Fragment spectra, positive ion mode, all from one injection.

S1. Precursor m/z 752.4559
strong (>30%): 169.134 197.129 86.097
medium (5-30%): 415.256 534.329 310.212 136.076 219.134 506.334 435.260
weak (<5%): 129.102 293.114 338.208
Fragments with one fitting formula: 169.134 C9H17N2O+, 136.076 C8H10NO+, 86.097 C5H12N+. Commonly read as 86.097 (leucine or isoleucine immonium), though other structures fit. Elutes at 186 s.

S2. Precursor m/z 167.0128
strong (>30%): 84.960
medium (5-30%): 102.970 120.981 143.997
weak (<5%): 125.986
Reads as inorganic or metal-containing ion. (p = 0.80). Elutes at 178 s.

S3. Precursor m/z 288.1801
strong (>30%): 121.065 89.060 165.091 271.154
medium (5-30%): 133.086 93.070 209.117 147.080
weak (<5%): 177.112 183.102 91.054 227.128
Likely 2-[2-[2-(2-phenoxyethoxy)ethoxy]ethoxy]ethanol, OCCOCCOCCOCCOc1ccccc1 (C14H22O5, [M+NH4]+). Class: Phenol ethers. (p = 0.75). Elutes at 176 s.
Assigned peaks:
  89.060 C4H9O2+ (C10H17NO3 lost)
  93.070 C7H9+ (C7H17NO5 lost)
  121.065 C8H9O+ (C6H17NO4 lost)
  133.086 C6H13O3+ (C8H13NO2 lost)
  147.080 C10H11O+ (C4H15NO4 lost)
  177.112 C8H17O4+ (C6H9NO lost)
  209.117 C12H17O3+ (C2H9NO2 lost)
  271.154 C14H23O5+ (NH3 lost)
Structure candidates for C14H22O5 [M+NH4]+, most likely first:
  2-[2-[2-(2-phenoxyethoxy)ethoxy]ethoxy]ethanol, OCCOCCOCCOCCOc1ccccc1: 0.75
  none of these: 0.25

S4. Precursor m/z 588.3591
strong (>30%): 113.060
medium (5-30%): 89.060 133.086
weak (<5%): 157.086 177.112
[M+NH4]+ of C26H50O13; best candidate, uncertain: C=C(C)C(=O)OCCOCCOCCOCCOCCOCCOCCOCCOCCOCCOCCO. (p = 0.69). Elutes at 183 s.
Assigned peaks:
  89.060 C4H9O2+
  113.060 C6H9O2+
  133.086 C6H13O3+
Structure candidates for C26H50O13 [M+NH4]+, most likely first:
  C=C(C)C(=O)OCCOCCOCCOCCOCCOCCOCCOCCOCCOCCOCCO: 0.69
  none of these: 0.31

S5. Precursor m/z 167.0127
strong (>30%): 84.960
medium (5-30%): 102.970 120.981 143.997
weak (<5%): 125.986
Reads as inorganic or metal-containing ion. (p = 0.80). Elutes at 157 s.

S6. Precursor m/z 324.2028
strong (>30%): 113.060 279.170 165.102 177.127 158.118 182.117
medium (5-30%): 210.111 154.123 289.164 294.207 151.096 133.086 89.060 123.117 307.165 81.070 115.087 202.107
Fragments with one fitting formula: 165.102 C9H13N2O+, 158.118 C8H16NO2+, 154.123 C9H16NO+, 133.086 C6H13O3+, 123.117 C9H15+, 115.087 C5H11N2O+, 113.060 C6H9O2+, 89.060 C4H9O2+, 81.070 C6H9+. Tentative formulas, best first: C15H26N5O3+ (score 0.25, explains 84%). Elutes at 158 s.

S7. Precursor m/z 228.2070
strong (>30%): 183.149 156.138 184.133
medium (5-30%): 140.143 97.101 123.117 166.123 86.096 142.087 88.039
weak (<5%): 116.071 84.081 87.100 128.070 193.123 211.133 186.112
C12H26N3O+; most likely C12H25N3O as [M+H]+. No structure assigned. This scan alone may not settle the call. (p = 0.77). Elutes at 164 s.
Assigned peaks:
  84.081 C5H10N+ (C7H16N2O lost)
  86.096 C5H12N+ (C7H14N2O lost)
  97.101 C7H13+ (C5H13N3O lost)
  123.117 C9H15+ (C3H11N3O lost)
  140.143 C9H18N+ (C3H8N2O lost)
  156.138 C9H18NO+ (C3H8N2 lost)
  183.149 C10H19N2O+ (C2H7N lost)

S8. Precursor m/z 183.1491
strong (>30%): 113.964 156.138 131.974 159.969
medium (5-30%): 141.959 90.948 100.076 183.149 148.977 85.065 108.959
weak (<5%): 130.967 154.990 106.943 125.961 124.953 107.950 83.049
Tentative composition C10H19N2O+. This scan alone may not settle the call. Much of the strong signal is not assigned to this ion. Elutes at 170 s.

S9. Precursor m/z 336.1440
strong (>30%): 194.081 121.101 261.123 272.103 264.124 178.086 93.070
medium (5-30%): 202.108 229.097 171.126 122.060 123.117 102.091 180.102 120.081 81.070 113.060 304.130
Tentative composition C17H22NO6+. (p = 0.59). Elutes at 178 s.
Assigned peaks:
  81.070 C6H9+
  93.070 C7H9+
  102.091 C5H12NO+
  113.060 C6H9O2+
  120.081 C8H10N+
  121.101 C9H13+
  122.060 C7H8NO+
  123.117 C9H15+
  178.086 C10H12NO2+ (C7H10O4 lost)
  180.102 C10H14NO2+ (C7H8O4 lost)
  194.081 C10H12NO3+ (C7H10O3 lost)
  202.108 C9H16NO4+ (C8H6O2 lost)
  264.124 C14H18NO4+ (C3H4O2 lost)

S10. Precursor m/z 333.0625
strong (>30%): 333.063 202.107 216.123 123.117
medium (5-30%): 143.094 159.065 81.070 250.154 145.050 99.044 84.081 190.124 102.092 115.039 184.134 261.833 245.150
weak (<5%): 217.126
Composition C12H14N4NaO4S+; not identified further. Another ion of the same compound would help confirm this. Elutes at 175 s.

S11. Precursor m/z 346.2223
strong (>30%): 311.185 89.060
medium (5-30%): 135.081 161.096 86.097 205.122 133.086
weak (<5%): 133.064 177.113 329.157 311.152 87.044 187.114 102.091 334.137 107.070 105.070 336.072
C17H32NO6+; most likely C17H28O6 as [M+NH4]+. No structure assigned. (p = 0.89). Elutes at 161 s.
Assigned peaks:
  89.060 C4H9O2+
  133.064 C9H9O+
  133.086 C6H13O3+
  135.081 C9H11O+
  161.096 C11H13O+ (C6H19NO5 lost)
  311.185 C17H27O5+ (H2O + NH3 lost)

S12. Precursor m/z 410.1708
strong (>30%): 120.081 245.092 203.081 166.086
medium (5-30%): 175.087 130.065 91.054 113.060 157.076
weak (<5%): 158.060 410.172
C22H24N3O5+; most likely C22H23N3O5 as [M+H]+. No structure assigned. Class: Carboxylic acids and derivatives. (p = 0.81). Elutes at 172 s.
Assigned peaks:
  91.054 C7H7+
  113.060 C6H9O2+
  120.081 C8H10N+
  130.065 C9H8N+
  157.076 C10H9N2+
  166.086 C9H12NO2+
  175.087 C10H11N2O+
  203.081 C11H11N2O2+
  245.092 C13H13N2O3+ (C9H11NO2 lost)
  410.172 C22H24N3O5+ (precursor)
Structure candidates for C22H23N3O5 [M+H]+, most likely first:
  O=C(CC1NC(=O)C(Cc2ccccc2)NC1=O)NC(Cc1ccccc1)C(=O)O (in silico): 0.17
  none of these: 0.83

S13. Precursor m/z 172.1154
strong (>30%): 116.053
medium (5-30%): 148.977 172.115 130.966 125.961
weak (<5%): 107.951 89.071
C9H18NS+; most likely C9H17NS as [M+H]+. No structure assigned. (p = 0.72). Elutes at 169 s.
Assigned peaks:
  116.053 C5H10NS+ (C4H8 lost)
  172.115 C9H18NS+ (precursor)
Structure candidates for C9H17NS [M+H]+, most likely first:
  CC1=NC(CC(C)C)SC1C: 0.07
  CCC(C)CCCCN=C=S (in silico): 0.03
  none of these: 0.90

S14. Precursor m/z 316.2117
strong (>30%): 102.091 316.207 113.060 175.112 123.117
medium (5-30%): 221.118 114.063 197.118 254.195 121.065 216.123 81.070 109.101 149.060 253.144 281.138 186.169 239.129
Fragments with one fitting formula: 123.117 C9H15+, 113.060 C6H9O2+, 109.101 C8H13+, 102.091 C5H12NO+, 81.070 C6H9+. Tentative formulas, best first: C16H30NO5+ (score 0.29, explains 72%). Elutes at 177 s.

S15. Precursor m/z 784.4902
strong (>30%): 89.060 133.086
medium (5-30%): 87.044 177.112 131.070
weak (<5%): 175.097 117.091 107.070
Likely HO-PEG17-OH, OCCOCCOCCOCCOCCOCCOCCOCCOCCOCCOCCOCCOCCOCCOCCOCCOCCO (C34H70O18, [M+NH4]+). (p = 0.87). Elutes at 155 s.
Assigned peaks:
  87.044 C4H7O2+
  89.060 C4H9O2+
  131.070 C6H11O3+
  133.086 C6H13O3+
  177.112 C8H17O4+
Structure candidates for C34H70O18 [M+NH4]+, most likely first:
  HO-PEG17-OH, OCCOCCOCCOCCOCCOCCOCCOCCOCCOCCOCCOCCOCCOCCOCCOCCOCCO: 0.87
  none of these: 0.13

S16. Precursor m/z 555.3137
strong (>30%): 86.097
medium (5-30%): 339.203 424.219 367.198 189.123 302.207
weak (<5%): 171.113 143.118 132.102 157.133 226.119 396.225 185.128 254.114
C25H43N6O8+; most likely C25H42N6O8 as [M+H]+. No structure assigned. (p = 0.74). Elutes at 156 s.
Assigned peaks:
  86.097 C5H12N+
  132.102 C6H14NO2+
  143.118 C7H15N2O+
  157.133 C8H17N2O+
  171.113 C8H15N2O2+
  189.123 C8H17N2O3+
  302.207 C14H28N3O4+
  367.198 C17H27N4O5+ (C8H16N2O3 lost)
  424.219 C19H30N5O6+ (C6H13NO2 lost)

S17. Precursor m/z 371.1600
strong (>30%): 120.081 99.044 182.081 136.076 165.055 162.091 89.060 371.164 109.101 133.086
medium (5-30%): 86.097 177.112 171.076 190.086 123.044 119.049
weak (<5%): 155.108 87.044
[M+H]+ of C20H22N2O5; a weak lead is CC(=O)NC(Cc1ccccc1)C(=O)NC(Cc1ccc(O)cc1)C(=O)O or something close to it. (p = 0.64). Elutes at 154 s.
Assigned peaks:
  86.097 C5H12N+
  99.044 C5H7O2+
  109.101 C8H13+
  119.049 C8H7O+
  120.081 C8H10N+
  123.044 C7H7O2+
  136.076 C8H10NO+
  162.091 C10H12NO+
  165.055 C9H9O3+
  171.076 C7H11N2O3+
  182.081 C9H12NO3+ (C11H11NO2 lost)
  190.086 C11H12NO2+ (C9H11NO3 lost)
  371.164 C20H23N2O5+ (precursor)
Structure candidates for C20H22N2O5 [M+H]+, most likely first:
  CC(=O)NC(Cc1ccccc1)C(=O)NC(Cc1ccc(O)cc1)C(=O)O: 0.64
  none of these: 0.36

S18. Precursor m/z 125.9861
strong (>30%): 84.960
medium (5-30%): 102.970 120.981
Likely calcium adduct ion: CaC3H4NO2+. (p = 0.65). Elutes at 157 s.

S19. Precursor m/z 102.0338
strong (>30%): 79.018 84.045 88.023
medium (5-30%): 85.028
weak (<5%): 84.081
Unknown. Elutes at 170 s.

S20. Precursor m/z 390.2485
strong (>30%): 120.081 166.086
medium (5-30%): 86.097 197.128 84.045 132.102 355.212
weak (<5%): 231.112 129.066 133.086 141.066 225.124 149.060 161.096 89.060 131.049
Fragments with one fitting formula: 132.102 C6H14NO2+, 120.081 C8H10N+, 86.097 C5H12N+, 84.045 C4H6NO+. Commonly read as 120.081 (phenylalanine immonium), 86.097 (leucine or isoleucine immonium), though other structures fit. Elutes at 166 s.

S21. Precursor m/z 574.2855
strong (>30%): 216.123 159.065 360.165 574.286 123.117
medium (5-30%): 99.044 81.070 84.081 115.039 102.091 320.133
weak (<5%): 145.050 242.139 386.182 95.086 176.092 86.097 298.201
Tentative composition C27H44NO12+. (p = 0.78). Elutes at 174 s.
Assigned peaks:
  81.070 C6H9+
  84.081 C5H10N+
  99.044 C5H7O2+
  102.091 C5H12NO+
  115.039 C5H7O3+
  123.117 C9H15+
  145.050 C6H9O4+
  159.065 C7H11O4+
  216.123 C10H18NO4+
  242.139 C12H20NO4+
  320.133 C13H22NO8+
  360.165 C16H26NO8+
  574.286 C27H44NO12+ (precursor)

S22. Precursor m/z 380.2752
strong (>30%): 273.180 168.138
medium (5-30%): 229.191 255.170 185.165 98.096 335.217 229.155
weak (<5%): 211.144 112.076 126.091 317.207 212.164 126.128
Fragments with one fitting formula: 168.138 C10H18NO+, 98.096 C6H12N+. Elutes at 161 s.

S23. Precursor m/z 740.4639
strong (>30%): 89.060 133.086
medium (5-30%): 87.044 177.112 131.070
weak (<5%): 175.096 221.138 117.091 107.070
Likely HO-PEG16-OH, OCCOCCOCCOCCOCCOCCOCCOCCOCCOCCOCCOCCOCCOCCOCCOCCO (C32H66O17, [M+NH4]+). Class: Organooxygen compounds. (p = 0.84). Elutes at 152 s.
Assigned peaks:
  87.044 C4H7O2+
  89.060 C4H9O2+
  131.070 C6H11O3+
  133.086 C6H13O3+
  177.112 C8H17O4+
Structure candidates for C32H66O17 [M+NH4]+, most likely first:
  HO-PEG16-OH, OCCOCCOCCOCCOCCOCCOCCOCCOCCOCCOCCOCCOCCOCCOCCOCCO: 0.84
  none of these: 0.16

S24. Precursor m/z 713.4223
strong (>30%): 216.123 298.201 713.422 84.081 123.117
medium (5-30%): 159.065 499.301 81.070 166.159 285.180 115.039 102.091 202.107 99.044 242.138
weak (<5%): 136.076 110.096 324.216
Tentative composition C36H61N2O12+. (p = 0.67). Elutes at 149 s.
Assigned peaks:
  81.070 C6H9+
  84.081 C5H10N+
  99.044 C5H7O2+
  102.091 C5H12NO+
  115.039 C5H7O3+
  123.117 C9H15+
  136.076 C8H10NO+
  159.065 C7H11O4+
  166.159 C11H20N+
  202.107 C9H16NO4+
  216.123 C10H18NO4+
  242.138 C12H20NO4+
  285.180 C14H25N2O4+
  298.201 C16H28NO4+
  499.301 C25H43N2O8+
  713.422 C36H61N2O12+ (precursor)

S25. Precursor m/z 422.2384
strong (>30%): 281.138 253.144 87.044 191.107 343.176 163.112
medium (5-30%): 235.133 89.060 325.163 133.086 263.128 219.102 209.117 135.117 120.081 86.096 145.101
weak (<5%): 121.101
C19H36NO9+; most likely C19H32O9 as [M+NH4]+. No structure assigned. (p = 0.92). Elutes at 171 s.
Assigned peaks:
  87.044 C4H7O2+
  89.060 C4H9O2+
  121.101 C9H13+
  133.086 C6H13O3+
  135.117 C10H15+
  145.101 C11H13+
  163.112 C11H15O+
  191.107 C12H15O2+
  209.117 C12H17O3+
  219.102 C13H15O3+
  325.163 C17H25O6+ (C2H11NO3 lost)
  343.176 C17H27O7+ (C2H9NO2 lost)

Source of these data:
Organism: Homo sapiens
MS platform: Q Exactive
Extract: methanol-water (1:1)
Method: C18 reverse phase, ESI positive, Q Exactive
Material: tooth powder
Clinical group: no disease reported
Title: phase2 1000 teeth
Tags: Teeth, Stains
